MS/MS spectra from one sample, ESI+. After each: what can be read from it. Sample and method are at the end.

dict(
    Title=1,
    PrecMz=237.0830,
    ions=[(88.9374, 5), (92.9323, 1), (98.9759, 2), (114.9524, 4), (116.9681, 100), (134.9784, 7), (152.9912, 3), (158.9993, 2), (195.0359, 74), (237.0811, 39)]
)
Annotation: Reads as calcium adduct ion (CaC8H21O3S+). (p = 0.93). Observed at 5.1 min.

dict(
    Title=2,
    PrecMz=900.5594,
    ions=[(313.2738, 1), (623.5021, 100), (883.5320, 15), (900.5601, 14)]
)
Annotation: C47H83NO13P+; most likely C47H79O13P as [M+NH4]+. No structure assigned. Likely class: Glycerophospholipids. (p = 0.90). Observed at 5.1 min.
Assigned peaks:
  900.5601 = C47H83NO13P+ precursor
  883.5320 = C47H80O13P+

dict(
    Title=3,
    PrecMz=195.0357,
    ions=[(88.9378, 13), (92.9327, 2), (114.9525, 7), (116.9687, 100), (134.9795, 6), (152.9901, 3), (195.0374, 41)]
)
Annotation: Reads as inorganic or metal-containing ion. (p = 0.80). Observed at 5.1 min.

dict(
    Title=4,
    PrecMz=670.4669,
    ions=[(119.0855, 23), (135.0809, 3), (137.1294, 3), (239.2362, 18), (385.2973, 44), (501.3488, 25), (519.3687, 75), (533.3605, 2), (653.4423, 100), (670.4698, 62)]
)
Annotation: Best ion formula, uncertain: C40H64NO7+. (p = 0.62). Observed at 5.2 min.
Assigned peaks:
  670.4698 = C40H64NO7+ precursor
  653.4423 = C40H61O7+
  519.3687 = C31H51O6+
  501.3488 = C30H47NO5+•
  385.2973 = C22H41O5+
  239.2362 = C16H31O+
  119.0855 = C9H11+

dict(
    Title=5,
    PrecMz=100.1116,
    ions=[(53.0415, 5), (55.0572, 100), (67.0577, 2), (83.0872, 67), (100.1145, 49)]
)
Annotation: Best ion formula, uncertain: C6H14N+. This scan alone may not settle the call. Observed at 5.3 min.

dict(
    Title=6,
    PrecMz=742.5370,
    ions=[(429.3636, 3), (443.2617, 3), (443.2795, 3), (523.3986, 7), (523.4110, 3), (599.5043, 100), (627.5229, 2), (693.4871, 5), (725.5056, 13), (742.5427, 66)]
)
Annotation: C41H77NO8P+; most likely C41H73O8P as [M+NH4]+. No structure assigned. Likely class: Glycerophospholipids. (p = 0.86). Observed at 5.5 min.
Assigned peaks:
  742.5427 = C41H77NO8P+ precursor
  693.4871 = C40H70O7P+
  599.5043 = C39H67O4+
Candidates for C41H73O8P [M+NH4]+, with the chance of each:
  CCCCCC=CCC=CCC=CCC=CCCCC(=O)OC(COC(=O)CCCCCCCCCCCCCCC)COP(=O)(O)OCC: 0.52
  CCCCCC=CCC=CCC=CCC=CCCCC(=O)OCC(COP(=O)(O)OCC)OC(=O)CCCCCCCCCCCCCCC (in silico): 0.03
  other: 0.45

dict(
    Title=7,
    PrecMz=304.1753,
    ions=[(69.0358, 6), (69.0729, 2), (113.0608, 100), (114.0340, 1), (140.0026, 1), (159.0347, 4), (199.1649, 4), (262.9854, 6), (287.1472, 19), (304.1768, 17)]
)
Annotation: Best ion formula, uncertain: C14H26NO6+. This spectrum alone may not be enough to confirm it. (p = 0.68). Observed at 5.6 min.
Assigned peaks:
  304.1768 = C14H26NO6+ precursor
  113.0608 = C6H9O2+
Candidates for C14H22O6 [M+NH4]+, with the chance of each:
  C=C(C)C(=O)OCCOCCOCCOC(=O)C(=C)C: 0.38
  other: 0.62

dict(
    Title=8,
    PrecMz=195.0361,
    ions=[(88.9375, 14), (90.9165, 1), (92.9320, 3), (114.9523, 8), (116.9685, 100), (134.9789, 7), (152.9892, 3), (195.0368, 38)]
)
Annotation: Reads as inorganic or metal-containing ion. (p = 0.80). Observed at 5.6 min.

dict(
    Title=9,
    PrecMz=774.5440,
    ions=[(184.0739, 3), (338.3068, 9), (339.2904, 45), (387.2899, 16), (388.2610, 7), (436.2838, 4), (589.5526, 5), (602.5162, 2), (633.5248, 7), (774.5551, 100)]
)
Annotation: The ion is C45H77NO7P+. Likely class: Glycerophospholipids. This scan alone may not settle the call. (p = 0.91). Observed at 6.6 min.
Assigned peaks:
  633.5248 = C43H69O3+
  602.5162 = C38H68NO4+
  589.5526 = C39H73O3+
  388.2610 = C20H39NO4P+
  387.2899 = C25H39O3+
  339.2904 = C21H39O3+
  338.3068 = C21H40NO2+
  184.0739 = C5H15NO4P+

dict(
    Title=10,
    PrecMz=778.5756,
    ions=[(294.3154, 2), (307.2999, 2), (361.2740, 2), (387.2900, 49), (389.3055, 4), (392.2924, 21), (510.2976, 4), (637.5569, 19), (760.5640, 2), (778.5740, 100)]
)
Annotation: Tentatively the lipid PE O-40:6 (C45H80NO7P, [M+H]+). (p = 0.55). Observed at 7.5 min.
Assigned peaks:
  778.5740 = C45H81NO7P+ precursor
  637.5569 = C43H73O3+
  510.2976 = C27H45NO6P+
  392.2924 = C20H43NO4P+
  389.3055 = C25H41O3+
  387.2900 = C25H39O3+

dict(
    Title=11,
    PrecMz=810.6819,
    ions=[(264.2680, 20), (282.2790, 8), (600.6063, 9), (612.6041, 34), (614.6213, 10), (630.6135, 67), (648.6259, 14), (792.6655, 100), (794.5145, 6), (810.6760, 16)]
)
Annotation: The ion is C48H92NO8+. Likely class: Sphingolipids. (p = 1.00). Observed at 7.9 min.
Assigned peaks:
  810.6760 = C48H92NO8+ precursor
  648.6259 = C42H82NO3+
  630.6135 = C46H78+•
  614.6213 = C42H80NO+
  600.6063 = C41H78NO+
  282.2790 = C18H36NO+
  264.2680 = C18H34N+

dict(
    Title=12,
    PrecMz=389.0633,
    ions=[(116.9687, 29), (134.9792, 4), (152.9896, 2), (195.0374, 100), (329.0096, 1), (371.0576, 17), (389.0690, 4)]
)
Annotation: Possibly a dimer of the ion at 195.0374. Formula candidates: C14H17N2O9S+ (score 0.10, explains 78%). Observed at 9.7 min.

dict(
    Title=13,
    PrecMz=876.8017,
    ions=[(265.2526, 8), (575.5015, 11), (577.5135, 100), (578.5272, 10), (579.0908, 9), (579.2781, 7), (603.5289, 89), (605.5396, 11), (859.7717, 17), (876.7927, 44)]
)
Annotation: Best ion formula, uncertain: C55H106NO6+. This spectrum alone may not be enough to confirm it. Observed at 10.6 min.

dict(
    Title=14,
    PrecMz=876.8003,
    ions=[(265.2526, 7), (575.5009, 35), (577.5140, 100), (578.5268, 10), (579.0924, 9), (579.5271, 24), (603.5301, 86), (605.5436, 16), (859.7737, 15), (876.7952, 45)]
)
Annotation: Best ion formula, uncertain: C55H106NO6+. This spectrum alone may not be enough to confirm it. Observed at 10.7 min.

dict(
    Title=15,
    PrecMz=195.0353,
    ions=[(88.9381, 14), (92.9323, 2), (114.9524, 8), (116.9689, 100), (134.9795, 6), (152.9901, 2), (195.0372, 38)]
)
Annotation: Reads as inorganic or metal-containing ion. (p = 0.80). Observed at 10.8 min.

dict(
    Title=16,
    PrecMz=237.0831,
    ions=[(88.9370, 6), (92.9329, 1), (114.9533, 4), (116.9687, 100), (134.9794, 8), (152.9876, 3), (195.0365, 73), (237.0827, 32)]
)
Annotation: Reads as calcium adduct ion (CaC8H21O3S+). (p = 0.93). Observed at 10.8 min.

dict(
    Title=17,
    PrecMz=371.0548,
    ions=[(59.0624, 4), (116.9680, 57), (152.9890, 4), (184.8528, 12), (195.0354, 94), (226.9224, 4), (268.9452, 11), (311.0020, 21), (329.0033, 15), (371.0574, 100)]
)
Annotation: Reads as metal adduct ion. (p = 0.78). Observed at 10.8 min.

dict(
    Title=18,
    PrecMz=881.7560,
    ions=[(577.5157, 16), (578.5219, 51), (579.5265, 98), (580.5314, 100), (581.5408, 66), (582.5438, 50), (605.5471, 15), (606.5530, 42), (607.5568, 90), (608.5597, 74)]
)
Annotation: Best ion formula, uncertain: C57H101O6+. Another ion of the same compound would help confirm this. Some main peaks are unassigned, so the spectrum may be mixed. Observed at 10.8 min.

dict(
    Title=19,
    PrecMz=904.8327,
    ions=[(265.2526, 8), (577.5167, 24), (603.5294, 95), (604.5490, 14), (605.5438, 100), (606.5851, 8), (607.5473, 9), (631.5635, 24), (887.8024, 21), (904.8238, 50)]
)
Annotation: The ion is C57H110NO6+. This scan alone may not settle the call. Observed at 10.8 min.

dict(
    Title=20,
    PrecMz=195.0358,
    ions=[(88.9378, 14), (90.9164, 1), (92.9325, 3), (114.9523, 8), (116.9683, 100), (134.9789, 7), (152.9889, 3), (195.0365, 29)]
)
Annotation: Reads as inorganic or metal-containing ion. (p = 0.80). Observed at 11.4 min.

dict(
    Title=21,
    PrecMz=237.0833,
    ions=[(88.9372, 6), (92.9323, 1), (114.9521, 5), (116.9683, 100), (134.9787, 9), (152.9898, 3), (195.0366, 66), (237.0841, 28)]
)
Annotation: Reads as calcium adduct ion (CaC8H21O3S+). (p = 0.93). Observed at 11.4 min.

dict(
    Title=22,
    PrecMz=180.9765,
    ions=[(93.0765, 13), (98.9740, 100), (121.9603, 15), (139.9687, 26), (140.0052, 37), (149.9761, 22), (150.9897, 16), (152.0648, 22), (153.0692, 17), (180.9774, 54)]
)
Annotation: Reads as inorganic or metal-containing ion. This scan alone may not settle the call. (p = 0.62). Observed at 11.5 min.

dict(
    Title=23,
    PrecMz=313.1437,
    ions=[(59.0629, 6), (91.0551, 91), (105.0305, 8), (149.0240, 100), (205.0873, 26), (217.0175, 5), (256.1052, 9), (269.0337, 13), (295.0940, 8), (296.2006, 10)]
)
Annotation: Best ion formula, uncertain: C19H21O4+. This spectrum alone may not be enough to confirm it. (p = 0.57). Observed at 11.8 min.
Assigned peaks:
  205.0873 = C12H13O3+
  149.0240 = C8H5O3+
  91.0551 = C7H7+
Candidates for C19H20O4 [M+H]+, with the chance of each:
  Benzyl butyl phthalate, CCCCOC(=O)c1ccccc1C(=O)OCc1ccccc1: 0.48
  other: 0.52

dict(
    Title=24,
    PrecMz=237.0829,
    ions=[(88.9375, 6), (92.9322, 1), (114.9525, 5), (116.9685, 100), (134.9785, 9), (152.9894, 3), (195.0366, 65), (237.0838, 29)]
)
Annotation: Reads as calcium adduct ion (CaC8H21O3S+). (p = 0.93). Observed at 11.9 min.

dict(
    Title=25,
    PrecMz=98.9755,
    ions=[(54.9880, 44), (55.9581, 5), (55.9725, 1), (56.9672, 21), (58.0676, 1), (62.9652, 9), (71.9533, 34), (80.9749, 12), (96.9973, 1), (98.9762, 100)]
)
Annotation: Reads as inorganic or metal-containing ion. (p = 0.80). Observed at 18.1 min.

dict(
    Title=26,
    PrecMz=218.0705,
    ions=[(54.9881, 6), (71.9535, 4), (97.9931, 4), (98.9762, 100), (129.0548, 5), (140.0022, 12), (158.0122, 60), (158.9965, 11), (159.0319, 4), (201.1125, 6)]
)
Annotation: Reads as calcium adduct ion (CaC7H16NO4+). (p = 0.62). Observed at 18.2 min.

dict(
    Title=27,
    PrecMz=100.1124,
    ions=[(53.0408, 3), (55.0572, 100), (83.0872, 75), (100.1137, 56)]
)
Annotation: The ion is C6H14N+. Observed at 18.4 min.

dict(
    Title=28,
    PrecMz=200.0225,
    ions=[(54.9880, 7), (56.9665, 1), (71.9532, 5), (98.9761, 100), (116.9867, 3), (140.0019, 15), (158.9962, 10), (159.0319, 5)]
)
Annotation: Reads as calcium adduct ion (CaC6H10NO4+). (p = 0.80). Observed at 18.4 min.

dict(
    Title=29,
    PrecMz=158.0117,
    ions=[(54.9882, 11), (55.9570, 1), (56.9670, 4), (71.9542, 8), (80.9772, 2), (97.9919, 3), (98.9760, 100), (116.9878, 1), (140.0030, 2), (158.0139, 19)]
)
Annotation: Reads as inorganic or metal-containing ion. (p = 0.80). Observed at 18.4 min.

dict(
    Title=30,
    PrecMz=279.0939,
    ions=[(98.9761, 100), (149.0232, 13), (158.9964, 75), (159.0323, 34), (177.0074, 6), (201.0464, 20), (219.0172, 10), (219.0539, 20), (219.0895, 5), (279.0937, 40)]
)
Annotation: The ion is C18H16OP+. Some main peaks are unassigned, so the spectrum may be mixed. Observed at 18.4 min.

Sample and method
Organism or sample type: Mus musculus
Sample metadata: treatment: high-fat diet (54% kcal lard); strain: BTBR; genotype: wild type; method: QTOF positive mode; material: sciatic nerve; time: 36 weeks of age
Data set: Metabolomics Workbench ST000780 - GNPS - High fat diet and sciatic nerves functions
